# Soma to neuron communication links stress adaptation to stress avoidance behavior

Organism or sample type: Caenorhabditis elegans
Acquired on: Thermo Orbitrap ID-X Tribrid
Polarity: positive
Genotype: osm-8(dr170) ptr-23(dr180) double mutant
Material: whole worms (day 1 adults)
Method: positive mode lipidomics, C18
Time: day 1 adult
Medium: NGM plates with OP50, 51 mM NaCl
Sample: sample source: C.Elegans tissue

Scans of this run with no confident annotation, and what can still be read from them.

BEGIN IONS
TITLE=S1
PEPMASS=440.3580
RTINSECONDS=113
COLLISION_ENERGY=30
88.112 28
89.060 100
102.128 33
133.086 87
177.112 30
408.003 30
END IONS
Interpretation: Best ion formula, uncertain: C22H50NO7+. (p = 0.68).
Peak formulas, by exact mass: 177.112 = C8H17O4+; 133.086 = C6H13O3+; 89.060 = C4H9O2+

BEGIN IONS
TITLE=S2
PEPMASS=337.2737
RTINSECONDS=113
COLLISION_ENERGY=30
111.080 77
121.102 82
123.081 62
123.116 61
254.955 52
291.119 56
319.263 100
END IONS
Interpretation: Tentatively the lipid FA 21:3;O (C21H36O3, [M+H]+). (p = 0.51).
Peak formulas, by exact mass: 319.263 = C21H35O2+ (loss of H2O); 123.116 = C9H15+; 123.081 = C8H11O+; 111.080 = C7H11O+

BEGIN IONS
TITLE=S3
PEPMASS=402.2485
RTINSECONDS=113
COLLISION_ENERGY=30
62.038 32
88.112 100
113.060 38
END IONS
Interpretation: Best ion formula, uncertain: C20H36NO7+. A better scan would help confirm this. (p = 0.71) The spectrum may be mixed.
Peak formulas, by exact mass: 113.060 = C6H9O2+; 88.112 = C5H14N+

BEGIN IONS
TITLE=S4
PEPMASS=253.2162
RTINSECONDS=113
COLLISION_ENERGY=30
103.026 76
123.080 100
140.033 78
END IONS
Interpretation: Best ion formula, uncertain: C16H29O2+. The spectrum may be mixed.

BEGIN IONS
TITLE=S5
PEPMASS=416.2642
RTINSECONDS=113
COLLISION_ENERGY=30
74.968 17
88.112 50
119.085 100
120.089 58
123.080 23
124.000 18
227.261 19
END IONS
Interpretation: Small ions: 123.080 C8H11O+, 119.085 C9H11+, 88.112 C5H14N+. The spectrum may be mixed.

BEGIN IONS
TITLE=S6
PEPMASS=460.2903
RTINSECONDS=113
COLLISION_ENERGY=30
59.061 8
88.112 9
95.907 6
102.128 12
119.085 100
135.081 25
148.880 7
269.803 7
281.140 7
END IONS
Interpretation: Small ions: 135.081 C9H11O+, 119.085 C9H11+, 102.128 C6H16N+, 88.112 C5H14N+, 59.061 C2H7N2+. The spectrum may be mixed.

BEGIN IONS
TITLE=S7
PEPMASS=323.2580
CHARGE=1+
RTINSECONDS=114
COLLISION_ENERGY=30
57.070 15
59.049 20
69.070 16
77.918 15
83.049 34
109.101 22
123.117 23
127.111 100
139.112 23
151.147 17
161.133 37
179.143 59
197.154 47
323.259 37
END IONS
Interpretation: Best ion formula, uncertain: C20H35O3+. (p = 0.68).
Peak formulas, by exact mass: 323.259 = precursor; 197.154 = C12H21O2+ (loss of C8H14O); 179.143 = C12H19O+ (loss of C8H16O2); 161.133 = C12H17+ (loss of C8H18O3); 151.147 = C11H19+ (loss of C9H16O3); 139.112 = C9H15O+ (loss of C11H20O2); 127.111 = C8H15O+ (loss of C12H20O2); 123.117 = C9H15+; 109.101 = C8H13+; 83.049 = C5H7O+; 69.070 = C5H9+; 59.049 = C3H7O+; 57.070 = C4H9+

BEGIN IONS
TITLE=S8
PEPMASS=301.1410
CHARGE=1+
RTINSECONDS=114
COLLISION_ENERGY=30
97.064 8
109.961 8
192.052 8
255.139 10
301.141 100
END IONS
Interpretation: Ion formula C16H22NaO4+; adduct and structure open. A better scan would help confirm this.

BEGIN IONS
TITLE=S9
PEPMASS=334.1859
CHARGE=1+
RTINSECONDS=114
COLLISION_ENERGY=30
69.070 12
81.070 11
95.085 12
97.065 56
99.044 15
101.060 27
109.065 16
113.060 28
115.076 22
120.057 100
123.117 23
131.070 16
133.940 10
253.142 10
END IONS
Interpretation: Ion formula C15H28NO7+; adduct and structure open. A better scan would help confirm this. (p = 0.95).
Peak formulas, by exact mass: 253.142 = C14H21O4+ (loss of CH7NO3); 131.070 = C6H11O3+; 123.117 = C9H15+; 120.057 = C8H8O+•; 115.076 = C6H11O2+; 113.060 = C6H9O2+; 109.065 = C7H9O+; 101.060 = C5H9O2+; 99.044 = C5H7O2+; 97.065 = C6H9O+; 95.085 = C7H11+; 81.070 = C6H9+; 69.070 = C5H9+

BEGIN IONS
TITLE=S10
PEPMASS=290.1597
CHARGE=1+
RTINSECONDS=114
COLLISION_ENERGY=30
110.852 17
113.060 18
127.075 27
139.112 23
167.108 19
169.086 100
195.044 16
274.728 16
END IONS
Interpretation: Ion C13H24NO6+, likely [M+NH4]+ of C13H20O6; structure open. A better scan would help confirm this. (p = 0.86).
Peak formulas, by exact mass: 169.086 = C9H13O3+ (loss of C4H11NO3); 139.112 = C9H15O+ (loss of C4H9NO5); 127.075 = C7H11O2+ (loss of C6H13NO4); 113.060 = C6H9O2+ (loss of C7H15NO4)
Candidates for C13H20O6 [M+NH4]+, with the chance of each: 0.04 6,8-dioxotridecanedioic acid, O=C(O)CCCCC(=O)CC(=O)CCCCC(=O)O; 0.03 CCC1CC(=O)OC(C)CC(=O)OC(C)CC(=O)O1; 0.03 CC(C)(CC(=O)CC(=O)CC(C)(C)C(=O)O)C(=O)O (in silico); 0.90 other

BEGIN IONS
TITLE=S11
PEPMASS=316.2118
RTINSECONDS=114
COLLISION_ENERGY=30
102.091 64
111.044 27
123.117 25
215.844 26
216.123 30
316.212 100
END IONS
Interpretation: [M+H]+ of C16H29NO5; best candidate, uncertain: COC(=O)CCC(=O)OCCN1C(C)(C)CC(O)CC1(C)C. (p = 0.52).
Peak formulas, by exact mass: 316.212 = precursor; 216.123 = C10H18NO4+ (loss of C6H12O); 123.117 = C9H15+ (loss of C7H15NO5); 111.044 = C6H7O2+; 102.091 = C5H12NO+
Candidates for C16H29NO5 [M+H]+, with the chance of each: 0.52 COC(=O)CCC(=O)OCCN1C(C)(C)CC(O)CC1(C)C; 0.04 C=C(CC(=O)OC)OOCCN1C(C)(C)CC(O)CC1(C)C; 0.44 other

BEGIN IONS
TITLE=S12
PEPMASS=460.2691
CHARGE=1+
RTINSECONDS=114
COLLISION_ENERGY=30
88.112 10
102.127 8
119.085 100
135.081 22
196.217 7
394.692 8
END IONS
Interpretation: Best ion formula, uncertain: C26H38NO6+. A better scan would help confirm this. (p = 0.85) The spectrum may be mixed.
Peak formulas, by exact mass: 135.081 = C9H11O+; 119.085 = C9H11+; 102.127 = C6H16N+; 88.112 = C5H14N+

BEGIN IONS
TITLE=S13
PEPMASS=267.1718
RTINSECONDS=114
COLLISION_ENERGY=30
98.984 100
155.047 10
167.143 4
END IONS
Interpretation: [M+H]+ of C12H27O4P, probably Tributyl phosphate, CCCCOP(=O)(OCCCC)OCCCC. (p = 0.90) The spectrum may be mixed.
Peak formulas, by exact mass: 167.143 = C11H19O+ (loss of CH9O3P); 155.047 = C4H12O4P+ (loss of C8H16); 98.984 = H4O4P+ (loss of C12H24)
Candidates for C12H27O4P [M+H]+, with the chance of each: 0.90 Tributyl phosphate, CCCCOP(=O)(OCCCC)OCCCC; 0.10 other

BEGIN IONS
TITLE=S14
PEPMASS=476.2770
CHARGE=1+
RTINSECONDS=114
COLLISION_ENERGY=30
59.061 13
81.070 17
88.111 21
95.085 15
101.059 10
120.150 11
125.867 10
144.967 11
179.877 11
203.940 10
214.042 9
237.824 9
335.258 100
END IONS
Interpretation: Probably LPE 18:3, C23H42NO7P, as [M+H]+. (p = 0.86) The spectrum may be mixed.
Peak formulas, by exact mass: 335.258 = C21H35O3+ (loss of C2H8NO4P); 101.059 = C5H9O2+; 95.085 = C7H11+; 88.111 = C5H14N+; 81.070 = C6H9+

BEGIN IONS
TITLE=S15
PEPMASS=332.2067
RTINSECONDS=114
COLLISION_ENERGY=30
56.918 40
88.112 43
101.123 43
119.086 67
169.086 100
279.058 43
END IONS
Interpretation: Best ion formula, uncertain: C16H30NO6+. A better scan would help confirm this. (p = 0.90).
Peak formulas, by exact mass: 169.086 = C9H13O3+ (loss of C7H17NO3); 119.086 = C9H11+; 88.112 = C5H14N+
